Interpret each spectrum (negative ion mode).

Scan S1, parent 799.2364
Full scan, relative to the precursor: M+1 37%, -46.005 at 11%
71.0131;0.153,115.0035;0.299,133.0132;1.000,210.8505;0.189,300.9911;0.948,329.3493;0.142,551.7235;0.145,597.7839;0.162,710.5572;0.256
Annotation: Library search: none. Formula: undetermined. Elutes at 1.6 min. Collision energy 40.

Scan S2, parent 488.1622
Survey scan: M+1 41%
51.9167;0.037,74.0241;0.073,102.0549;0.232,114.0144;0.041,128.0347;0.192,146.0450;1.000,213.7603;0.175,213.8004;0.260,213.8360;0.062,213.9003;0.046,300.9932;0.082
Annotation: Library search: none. Formula: undetermined. Elutes at 1.5 min. Collision energy 40.

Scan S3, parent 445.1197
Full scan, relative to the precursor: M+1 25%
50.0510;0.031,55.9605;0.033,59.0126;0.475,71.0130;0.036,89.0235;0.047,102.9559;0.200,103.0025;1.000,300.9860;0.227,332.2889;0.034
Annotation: Tentative composition C15H25O15-. A better scan would help confirm this. Confidence 0.70. Elutes at 1.6 min. Collision energy 40.

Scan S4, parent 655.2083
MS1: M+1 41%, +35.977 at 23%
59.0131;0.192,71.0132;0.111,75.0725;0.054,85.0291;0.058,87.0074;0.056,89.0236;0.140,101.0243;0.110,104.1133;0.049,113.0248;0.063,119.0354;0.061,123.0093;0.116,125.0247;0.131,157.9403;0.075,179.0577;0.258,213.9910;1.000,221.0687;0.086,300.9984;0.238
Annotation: Tentative composition C26H39O19-. A better scan would help confirm this. Elutes at 1.5 min. Collision energy 40.

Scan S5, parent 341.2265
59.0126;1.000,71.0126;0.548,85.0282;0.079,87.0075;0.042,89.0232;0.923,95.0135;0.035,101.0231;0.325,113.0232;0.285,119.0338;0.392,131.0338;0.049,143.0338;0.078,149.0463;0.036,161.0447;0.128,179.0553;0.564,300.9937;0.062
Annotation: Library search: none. Formula: undetermined. The spectrum may be mixed. Elutes at 1.6 min. Collision energy 40.

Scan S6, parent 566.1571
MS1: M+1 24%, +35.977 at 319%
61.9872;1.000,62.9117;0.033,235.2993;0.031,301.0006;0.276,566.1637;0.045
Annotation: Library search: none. Ranked ion formulas (unconfirmed): C18H32NO19- 0.46. Elutes at 1.6 min. Collision energy 40.

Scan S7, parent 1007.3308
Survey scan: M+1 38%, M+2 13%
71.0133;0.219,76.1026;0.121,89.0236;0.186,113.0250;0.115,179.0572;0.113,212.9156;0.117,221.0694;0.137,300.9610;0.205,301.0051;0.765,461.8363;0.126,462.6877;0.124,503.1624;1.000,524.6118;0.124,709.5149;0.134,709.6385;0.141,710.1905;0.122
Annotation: The ion at 503.1624 would be the monomer if this is a proton-bound dimer. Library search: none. Formula: undetermined. Elutes at 1.5 min. Collision energy 40.

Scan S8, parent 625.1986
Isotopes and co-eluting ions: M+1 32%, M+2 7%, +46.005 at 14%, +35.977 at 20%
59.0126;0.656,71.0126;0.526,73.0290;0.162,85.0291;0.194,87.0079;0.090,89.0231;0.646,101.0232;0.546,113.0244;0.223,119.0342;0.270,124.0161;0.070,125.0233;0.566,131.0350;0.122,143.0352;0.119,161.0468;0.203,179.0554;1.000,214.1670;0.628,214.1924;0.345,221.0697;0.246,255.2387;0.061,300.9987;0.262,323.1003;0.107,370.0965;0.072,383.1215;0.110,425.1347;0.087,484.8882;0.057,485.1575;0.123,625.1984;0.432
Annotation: Ion formula C25H37O18-; adduct and structure open. Confidence 0.95. Elutes at 1.5 min. Collision energy 40.

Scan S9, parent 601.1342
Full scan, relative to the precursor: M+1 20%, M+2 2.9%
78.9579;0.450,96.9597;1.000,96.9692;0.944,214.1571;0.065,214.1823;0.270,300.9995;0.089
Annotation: Reads as inorganic or metal-containing ion. A better scan would help confirm this. Confidence 0.78. Elutes at 1.6 min. Collision energy 40.

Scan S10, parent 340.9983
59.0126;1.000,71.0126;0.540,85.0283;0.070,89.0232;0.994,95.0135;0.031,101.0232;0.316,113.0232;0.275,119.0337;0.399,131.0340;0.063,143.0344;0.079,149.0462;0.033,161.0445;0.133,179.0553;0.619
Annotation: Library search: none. Formula: undetermined. The spectrum may be mixed. Elutes at 1.5 min. Collision energy 40.

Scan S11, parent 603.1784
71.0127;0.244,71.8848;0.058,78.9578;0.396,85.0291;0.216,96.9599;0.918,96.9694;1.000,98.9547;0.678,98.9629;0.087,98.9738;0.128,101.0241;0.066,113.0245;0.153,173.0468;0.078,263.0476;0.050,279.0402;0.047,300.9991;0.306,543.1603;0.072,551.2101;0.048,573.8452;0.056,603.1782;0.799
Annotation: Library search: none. Formula: undetermined. The spectrum may be mixed. Elutes at 1.6 min. Collision energy 40.

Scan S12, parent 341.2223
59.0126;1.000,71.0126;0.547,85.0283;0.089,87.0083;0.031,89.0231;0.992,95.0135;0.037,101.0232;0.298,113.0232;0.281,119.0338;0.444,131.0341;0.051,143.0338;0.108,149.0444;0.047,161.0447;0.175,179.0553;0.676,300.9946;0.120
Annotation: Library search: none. Formula: undetermined. The spectrum may be mixed. Elutes at 1.6 min. Collision energy 40.

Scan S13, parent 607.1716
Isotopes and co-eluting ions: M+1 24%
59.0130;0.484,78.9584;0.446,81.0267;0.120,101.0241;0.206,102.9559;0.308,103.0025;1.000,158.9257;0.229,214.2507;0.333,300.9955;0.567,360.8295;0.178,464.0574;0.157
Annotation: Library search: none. Formula: undetermined. Elutes at 1.6 min. Collision energy 40.

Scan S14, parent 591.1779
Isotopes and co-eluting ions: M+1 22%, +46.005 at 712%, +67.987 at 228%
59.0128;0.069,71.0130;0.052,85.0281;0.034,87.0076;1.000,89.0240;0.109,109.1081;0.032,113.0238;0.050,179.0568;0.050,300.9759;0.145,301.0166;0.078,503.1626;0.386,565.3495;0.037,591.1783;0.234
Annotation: Tentative composition C21H35O19-. Confidence 0.85. Elutes at 1.6 min. Collision energy 40.

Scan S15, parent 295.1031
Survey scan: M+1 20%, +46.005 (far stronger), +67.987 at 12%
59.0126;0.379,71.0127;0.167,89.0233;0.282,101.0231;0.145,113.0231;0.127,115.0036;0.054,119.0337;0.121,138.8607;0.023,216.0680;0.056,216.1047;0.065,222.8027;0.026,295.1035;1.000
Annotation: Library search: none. Formula: undetermined. Elutes at 1.6 min. Collision energy 40.

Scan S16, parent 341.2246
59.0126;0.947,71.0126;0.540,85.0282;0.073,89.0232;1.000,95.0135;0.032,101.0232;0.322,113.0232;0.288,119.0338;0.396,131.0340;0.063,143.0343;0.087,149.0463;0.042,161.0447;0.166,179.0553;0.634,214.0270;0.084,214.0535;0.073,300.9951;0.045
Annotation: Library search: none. Formula: undetermined. The spectrum may be mixed. Elutes at 1.5 min. Collision energy 40.

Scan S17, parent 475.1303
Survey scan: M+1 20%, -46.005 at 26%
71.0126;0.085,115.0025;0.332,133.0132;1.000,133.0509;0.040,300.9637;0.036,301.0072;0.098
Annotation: Tentative composition C16H27O16-. Confidence 0.51. Elutes at 1.5 min. Collision energy 40.

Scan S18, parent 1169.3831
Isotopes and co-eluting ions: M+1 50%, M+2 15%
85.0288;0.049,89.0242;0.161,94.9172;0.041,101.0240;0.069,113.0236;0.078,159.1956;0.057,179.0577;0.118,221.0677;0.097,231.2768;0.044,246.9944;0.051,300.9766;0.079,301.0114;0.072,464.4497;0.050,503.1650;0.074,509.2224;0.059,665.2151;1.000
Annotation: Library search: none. Formula: undetermined. Elutes at 1.5 min. Collision energy 40.

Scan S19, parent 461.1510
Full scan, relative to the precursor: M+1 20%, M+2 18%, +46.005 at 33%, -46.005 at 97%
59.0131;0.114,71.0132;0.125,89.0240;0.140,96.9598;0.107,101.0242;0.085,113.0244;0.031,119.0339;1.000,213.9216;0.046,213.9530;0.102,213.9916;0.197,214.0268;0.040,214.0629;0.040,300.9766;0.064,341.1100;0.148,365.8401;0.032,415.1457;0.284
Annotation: Tentative composition C16H29O15-. Confidence 0.74. Elutes at 1.5 min. Collision energy 40.

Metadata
Species: Triticum aestivum
Mass spectrometer: Thermo Q Exactive HF-X Orbitrap
Preparation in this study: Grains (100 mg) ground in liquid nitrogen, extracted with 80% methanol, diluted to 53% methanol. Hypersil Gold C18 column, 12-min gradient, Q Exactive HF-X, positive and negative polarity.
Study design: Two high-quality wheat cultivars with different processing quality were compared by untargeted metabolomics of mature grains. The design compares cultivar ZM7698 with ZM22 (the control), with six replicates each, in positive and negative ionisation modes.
Method: negative polarity, C18
Extract: 80% methanol
Strain: Zhengmai 7698
Material: grain
Study: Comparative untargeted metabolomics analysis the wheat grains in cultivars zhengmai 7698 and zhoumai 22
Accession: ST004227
